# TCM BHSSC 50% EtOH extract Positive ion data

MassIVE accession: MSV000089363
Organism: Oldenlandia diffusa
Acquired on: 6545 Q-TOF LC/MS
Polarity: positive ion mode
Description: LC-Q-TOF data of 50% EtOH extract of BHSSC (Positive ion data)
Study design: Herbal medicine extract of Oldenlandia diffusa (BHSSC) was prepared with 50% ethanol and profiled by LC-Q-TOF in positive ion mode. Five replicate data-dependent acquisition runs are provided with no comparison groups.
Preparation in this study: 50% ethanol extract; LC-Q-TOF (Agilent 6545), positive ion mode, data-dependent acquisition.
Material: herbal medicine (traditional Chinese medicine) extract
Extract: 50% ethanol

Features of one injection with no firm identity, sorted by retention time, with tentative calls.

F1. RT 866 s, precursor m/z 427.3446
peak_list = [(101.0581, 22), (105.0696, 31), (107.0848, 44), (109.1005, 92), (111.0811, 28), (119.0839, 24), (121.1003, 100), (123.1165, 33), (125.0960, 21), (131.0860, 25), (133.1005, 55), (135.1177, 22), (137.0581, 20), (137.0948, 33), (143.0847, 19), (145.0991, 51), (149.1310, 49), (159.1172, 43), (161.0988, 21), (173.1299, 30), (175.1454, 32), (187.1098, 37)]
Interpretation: Fragments with one fitting formula: 159.1172 C12H15+, 135.1177 C10H15+, 133.1005 C10H13+, 131.0860 C10H11+, 123.1165 C9H15+, 111.0811 C7H11O+, 105.0696 C8H9+. Ranked ion formulas (unconfirmed): C25H47O5+ (score 0.14, explains 81%). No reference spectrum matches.

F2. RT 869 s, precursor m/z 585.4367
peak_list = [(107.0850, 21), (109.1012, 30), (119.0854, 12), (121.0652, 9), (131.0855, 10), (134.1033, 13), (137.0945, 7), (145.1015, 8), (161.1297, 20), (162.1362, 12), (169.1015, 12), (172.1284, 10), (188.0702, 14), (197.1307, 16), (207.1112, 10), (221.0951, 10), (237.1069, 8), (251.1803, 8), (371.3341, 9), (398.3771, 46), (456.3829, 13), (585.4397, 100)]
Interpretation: Fragments with one fitting formula: 169.1015 C13H13+, 145.1015 C11H13+, 131.0855 C10H11+, 121.0652 C8H9O+, 119.0854 C9H11+, 109.1012 C8H13+, 107.0850 C8H11+. No confident formula. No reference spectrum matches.

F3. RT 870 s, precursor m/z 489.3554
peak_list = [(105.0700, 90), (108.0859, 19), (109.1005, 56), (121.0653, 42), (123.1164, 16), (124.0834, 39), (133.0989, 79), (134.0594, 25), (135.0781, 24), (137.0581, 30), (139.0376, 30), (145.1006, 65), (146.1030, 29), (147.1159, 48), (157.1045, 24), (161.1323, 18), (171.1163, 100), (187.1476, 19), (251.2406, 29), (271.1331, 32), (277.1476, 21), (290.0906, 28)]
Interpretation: Ion formula probably C30H49O5+.

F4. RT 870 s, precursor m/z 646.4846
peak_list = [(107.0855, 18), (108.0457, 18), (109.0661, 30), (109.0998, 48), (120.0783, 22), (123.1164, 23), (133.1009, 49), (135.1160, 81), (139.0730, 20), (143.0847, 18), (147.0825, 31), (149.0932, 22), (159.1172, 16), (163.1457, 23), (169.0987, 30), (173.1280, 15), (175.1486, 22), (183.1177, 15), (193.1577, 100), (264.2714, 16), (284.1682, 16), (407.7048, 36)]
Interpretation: Fragments with one fitting formula: 159.1172 C12H15+, 133.1009 C10H13+, 123.1164 C9H15+, 107.0855 C8H11+. No confident formula. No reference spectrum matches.

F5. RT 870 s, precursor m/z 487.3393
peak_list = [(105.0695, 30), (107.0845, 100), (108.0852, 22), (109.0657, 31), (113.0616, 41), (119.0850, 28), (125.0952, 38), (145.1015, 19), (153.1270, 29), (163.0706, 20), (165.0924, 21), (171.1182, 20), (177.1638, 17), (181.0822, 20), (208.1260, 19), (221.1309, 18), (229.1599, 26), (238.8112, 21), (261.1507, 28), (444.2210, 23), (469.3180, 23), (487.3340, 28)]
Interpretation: Fragments with one fitting formula: 145.1015 C11H13+, 119.0850 C9H11+, 109.0657 C7H9O+, 105.0695 C8H9+. No confident formula. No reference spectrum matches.

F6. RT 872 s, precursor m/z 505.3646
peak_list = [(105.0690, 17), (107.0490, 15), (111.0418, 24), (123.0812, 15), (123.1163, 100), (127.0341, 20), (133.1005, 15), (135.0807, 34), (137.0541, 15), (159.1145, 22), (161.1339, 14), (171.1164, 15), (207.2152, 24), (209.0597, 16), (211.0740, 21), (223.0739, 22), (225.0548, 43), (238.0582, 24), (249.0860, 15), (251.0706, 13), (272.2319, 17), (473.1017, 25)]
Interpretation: Fragments with one fitting formula: 171.1164 C13H15+, 133.1005 C10H13+, 123.1163 C9H15+, 123.0812 C8H11O+. Ranked ion formulas (unconfirmed): C29H49N2O5+ (score 0.14, explains 80%). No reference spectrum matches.

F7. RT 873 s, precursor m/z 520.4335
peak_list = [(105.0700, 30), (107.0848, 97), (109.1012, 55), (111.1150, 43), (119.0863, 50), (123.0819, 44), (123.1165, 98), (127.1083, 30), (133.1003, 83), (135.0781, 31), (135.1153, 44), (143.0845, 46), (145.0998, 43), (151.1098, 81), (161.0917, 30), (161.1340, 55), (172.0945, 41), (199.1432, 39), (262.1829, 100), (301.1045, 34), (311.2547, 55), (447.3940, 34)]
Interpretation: Fragments with one fitting formula: 123.1165 C9H15+, 111.1150 C8H15+, 109.1012 C8H13+, 105.0700 C8H9+. No confident formula. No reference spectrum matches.

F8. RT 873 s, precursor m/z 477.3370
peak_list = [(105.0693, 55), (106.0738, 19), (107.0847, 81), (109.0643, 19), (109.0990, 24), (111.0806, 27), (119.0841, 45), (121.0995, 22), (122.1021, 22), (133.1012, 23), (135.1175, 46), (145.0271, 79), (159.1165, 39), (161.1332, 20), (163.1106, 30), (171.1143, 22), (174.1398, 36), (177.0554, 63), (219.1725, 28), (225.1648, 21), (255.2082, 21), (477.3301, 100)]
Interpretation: Fragments with one fitting formula: 159.1165 C12H15+, 135.1175 C10H15+, 133.1012 C10H13+, 105.0693 C8H9+. No confident formula. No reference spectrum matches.

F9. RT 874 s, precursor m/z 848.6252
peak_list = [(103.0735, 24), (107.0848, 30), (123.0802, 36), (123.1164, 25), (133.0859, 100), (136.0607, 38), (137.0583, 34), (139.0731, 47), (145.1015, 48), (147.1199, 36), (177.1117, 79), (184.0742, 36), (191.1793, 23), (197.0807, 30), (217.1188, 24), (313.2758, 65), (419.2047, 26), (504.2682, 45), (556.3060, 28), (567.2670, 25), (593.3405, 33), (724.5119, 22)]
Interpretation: Fragments with one fitting formula: 145.1015 C11H13+, 123.1164 C9H15+. No confident formula. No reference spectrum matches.

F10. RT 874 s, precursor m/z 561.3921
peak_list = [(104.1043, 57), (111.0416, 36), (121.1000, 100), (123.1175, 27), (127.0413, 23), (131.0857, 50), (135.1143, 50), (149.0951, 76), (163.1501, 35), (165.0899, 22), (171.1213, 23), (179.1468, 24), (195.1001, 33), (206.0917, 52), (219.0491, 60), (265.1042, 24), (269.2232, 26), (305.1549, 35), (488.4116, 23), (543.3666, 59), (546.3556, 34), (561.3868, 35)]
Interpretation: Fragments with one fitting formula: 131.0857 C10H11+, 123.1175 C9H15+. No confident formula. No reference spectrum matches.

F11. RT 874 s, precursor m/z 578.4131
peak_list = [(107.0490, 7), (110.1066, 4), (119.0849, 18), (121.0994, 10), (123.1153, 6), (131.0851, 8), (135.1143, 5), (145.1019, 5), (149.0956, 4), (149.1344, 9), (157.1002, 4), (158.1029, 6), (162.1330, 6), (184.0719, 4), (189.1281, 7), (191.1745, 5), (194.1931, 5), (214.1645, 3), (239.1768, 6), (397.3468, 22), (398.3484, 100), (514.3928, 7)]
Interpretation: Precursor loses C6H12O6 to 398.3484. Fragments with one fitting formula: 131.0851 C10H11+, 119.0849 C9H11+. No confident formula. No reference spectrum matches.

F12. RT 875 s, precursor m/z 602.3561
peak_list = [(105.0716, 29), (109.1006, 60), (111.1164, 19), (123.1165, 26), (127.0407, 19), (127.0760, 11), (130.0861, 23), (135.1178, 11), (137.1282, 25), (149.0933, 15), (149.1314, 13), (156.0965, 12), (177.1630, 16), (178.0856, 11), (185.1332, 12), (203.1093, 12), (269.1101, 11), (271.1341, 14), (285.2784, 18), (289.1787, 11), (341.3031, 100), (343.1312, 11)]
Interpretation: Fragments with one fitting formula: 135.1178 C10H15+, 127.0760 C7H11O2+, 123.1165 C9H15+, 111.1164 C8H15+, 109.1006 C8H13+. Ranked ion formulas (unconfirmed): C27H56NO11S+ (score 0.13, explains 90%). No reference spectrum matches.

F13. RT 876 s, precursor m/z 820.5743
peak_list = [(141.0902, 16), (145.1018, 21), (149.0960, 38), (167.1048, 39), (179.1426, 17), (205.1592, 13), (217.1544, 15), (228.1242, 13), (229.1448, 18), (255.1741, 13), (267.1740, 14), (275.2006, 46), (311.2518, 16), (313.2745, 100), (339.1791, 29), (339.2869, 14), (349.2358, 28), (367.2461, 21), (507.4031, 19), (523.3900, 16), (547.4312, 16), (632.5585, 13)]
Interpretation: Fragments with one fitting formula: 145.1018 C11H13+. No confident formula. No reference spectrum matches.

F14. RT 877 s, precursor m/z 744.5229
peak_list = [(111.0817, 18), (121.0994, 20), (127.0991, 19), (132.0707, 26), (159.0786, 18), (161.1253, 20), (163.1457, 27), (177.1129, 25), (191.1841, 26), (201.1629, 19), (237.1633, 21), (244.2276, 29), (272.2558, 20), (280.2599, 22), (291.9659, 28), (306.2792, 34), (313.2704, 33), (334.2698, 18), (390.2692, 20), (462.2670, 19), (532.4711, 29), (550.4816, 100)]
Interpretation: No confident formula. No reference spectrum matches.

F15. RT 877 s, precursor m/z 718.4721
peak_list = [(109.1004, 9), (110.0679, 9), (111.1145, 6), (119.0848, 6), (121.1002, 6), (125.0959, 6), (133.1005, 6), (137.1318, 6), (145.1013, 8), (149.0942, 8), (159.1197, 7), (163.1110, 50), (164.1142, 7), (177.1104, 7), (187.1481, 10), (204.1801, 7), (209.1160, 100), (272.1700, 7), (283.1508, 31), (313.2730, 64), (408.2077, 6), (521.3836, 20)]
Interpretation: Fragments with one fitting formula: 145.1013 C11H13+, 137.1318 C10H17+, 133.1005 C10H13+. No confident formula. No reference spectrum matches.

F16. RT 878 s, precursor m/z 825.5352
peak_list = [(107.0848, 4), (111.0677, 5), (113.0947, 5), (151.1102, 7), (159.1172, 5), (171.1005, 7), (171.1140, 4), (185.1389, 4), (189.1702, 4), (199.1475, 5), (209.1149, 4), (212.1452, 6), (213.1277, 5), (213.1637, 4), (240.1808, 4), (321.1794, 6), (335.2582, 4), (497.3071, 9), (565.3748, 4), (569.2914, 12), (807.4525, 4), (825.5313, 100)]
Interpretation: Fragments with one fitting formula: 159.1172 C12H15+. No confident formula. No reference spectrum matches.

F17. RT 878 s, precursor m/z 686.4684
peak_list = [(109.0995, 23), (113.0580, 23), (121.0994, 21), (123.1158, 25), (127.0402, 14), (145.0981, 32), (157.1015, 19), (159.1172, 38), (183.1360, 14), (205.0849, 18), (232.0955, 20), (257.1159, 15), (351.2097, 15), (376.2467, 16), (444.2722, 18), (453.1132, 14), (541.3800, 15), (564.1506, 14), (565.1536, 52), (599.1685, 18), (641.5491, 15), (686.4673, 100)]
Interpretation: Fragments with one fitting formula: 159.1172 C12H15+, 157.1015 C12H13+. No confident formula. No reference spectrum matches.

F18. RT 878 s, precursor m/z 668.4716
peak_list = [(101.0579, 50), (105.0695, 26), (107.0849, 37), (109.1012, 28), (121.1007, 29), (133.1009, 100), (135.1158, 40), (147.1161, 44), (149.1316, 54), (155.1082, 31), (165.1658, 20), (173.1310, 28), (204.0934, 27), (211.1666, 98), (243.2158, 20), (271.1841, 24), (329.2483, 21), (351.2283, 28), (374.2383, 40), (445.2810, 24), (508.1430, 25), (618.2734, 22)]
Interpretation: Fragments with one fitting formula: 147.1161 C11H15+, 133.1009 C10H13+, 121.1007 C9H13+, 109.1012 C8H13+, 107.0849 C8H11+, 105.0695 C8H9+. No confident formula. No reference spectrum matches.

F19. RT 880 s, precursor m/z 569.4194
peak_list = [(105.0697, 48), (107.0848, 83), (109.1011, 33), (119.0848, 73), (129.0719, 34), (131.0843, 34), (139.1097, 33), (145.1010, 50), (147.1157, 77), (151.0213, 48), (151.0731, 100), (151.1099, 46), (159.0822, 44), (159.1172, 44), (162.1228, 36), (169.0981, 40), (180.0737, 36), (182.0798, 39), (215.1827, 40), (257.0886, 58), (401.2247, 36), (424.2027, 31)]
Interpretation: Fragments with one fitting formula: 159.1172 C12H15+, 145.1010 C11H13+, 109.1011 C8H13+, 105.0697 C8H9+. No confident formula. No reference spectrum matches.

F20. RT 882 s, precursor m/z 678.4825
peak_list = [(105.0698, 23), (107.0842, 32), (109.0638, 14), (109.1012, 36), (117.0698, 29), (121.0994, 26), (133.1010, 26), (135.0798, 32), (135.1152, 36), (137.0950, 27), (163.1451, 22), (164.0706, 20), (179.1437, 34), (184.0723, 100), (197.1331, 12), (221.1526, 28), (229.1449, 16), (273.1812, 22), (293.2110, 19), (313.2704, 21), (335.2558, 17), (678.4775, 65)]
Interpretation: Fragments with one fitting formula: 133.1010 C10H13+, 117.0698 C9H9+, 109.1012 C8H13+, 105.0698 C8H9+. No confident formula. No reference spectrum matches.

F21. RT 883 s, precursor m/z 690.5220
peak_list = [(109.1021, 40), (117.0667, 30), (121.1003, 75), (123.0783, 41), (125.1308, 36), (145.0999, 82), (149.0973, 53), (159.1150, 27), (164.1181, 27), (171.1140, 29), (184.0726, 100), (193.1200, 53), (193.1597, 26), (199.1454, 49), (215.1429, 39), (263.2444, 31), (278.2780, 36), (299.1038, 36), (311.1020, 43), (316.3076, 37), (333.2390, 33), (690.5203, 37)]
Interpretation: Fragments with one fitting formula: 125.1308 C9H17+, 109.1021 C8H13+. No confident formula. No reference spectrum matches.

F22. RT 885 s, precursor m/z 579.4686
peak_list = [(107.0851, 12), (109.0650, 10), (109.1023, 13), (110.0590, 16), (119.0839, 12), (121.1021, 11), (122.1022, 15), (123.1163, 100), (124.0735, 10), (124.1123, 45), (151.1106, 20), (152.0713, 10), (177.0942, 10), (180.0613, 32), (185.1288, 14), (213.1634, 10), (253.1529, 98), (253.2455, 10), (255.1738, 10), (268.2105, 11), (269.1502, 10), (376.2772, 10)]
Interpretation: Fragments with one fitting formula: 124.1123 C8H14N+, 123.1163 C9H15+, 121.1021 C9H13+, 107.0851 C8H11+. No confident formula. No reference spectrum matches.
